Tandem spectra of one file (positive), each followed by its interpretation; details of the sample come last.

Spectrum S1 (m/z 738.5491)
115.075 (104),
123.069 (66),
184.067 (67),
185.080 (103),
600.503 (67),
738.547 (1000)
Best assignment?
Probably HexCer 34:1;O3, C40H77NO9, as [M+Na]+. This ion alone may not settle the call. (p = 0.78). RT = 10.1 min.
Annotated peaks: 115.075 = C6H11O2+ | 185.080 = C9H13O4+ | 738.547 = precursor

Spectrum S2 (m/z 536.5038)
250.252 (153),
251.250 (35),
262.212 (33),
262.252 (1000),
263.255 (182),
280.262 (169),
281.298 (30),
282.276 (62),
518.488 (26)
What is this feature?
Tentatively the lipid Cer 34:2;O2 (C34H65NO3, [M+H]+). This ion alone may not settle the call. (p = 0.58). RT = 11.0 min.
Annotated peaks: 250.252 = C17H32N+ | 262.252 = C18H32N+ | 280.262 = C18H34NO+

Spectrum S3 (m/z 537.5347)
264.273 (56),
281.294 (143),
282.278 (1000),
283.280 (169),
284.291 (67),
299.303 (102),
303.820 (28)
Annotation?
[M+H]+ of C34H68N2O2; a weak lead is N-[2-(hexadecanoylamino)ethyl]hexadecanamide, CCCCCCCCCCCCCCCC(=O)NCCNC(=O)CCCCCCCCCCCCCCC or something close to it. This scan alone may not settle the call. (p = 0.70). RT = 10.1 min.
Annotated peaks: 281.294 = C18H37N2+ | 282.278 = C18H36NO+
Ranked candidates for C34H68N2O2 [M+H]+: N-[2-(hexadecanoylamino)ethyl]hexadecanamide, CCCCCCCCCCCCCCCC(=O)NCCNC(=O)CCCCCCCCCCCCCCC, p=0.70 | other, p=0.30

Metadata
Organism: Mus musculus
Acquired on: maXis
Material: stomach
Method: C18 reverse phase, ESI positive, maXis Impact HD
Treatment: gavage of Glycocholic acid
Health: healthy
Background: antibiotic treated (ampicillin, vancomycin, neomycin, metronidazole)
Extract: methanol-water (7:3)
Title: Antibiotic Mice All Tissue
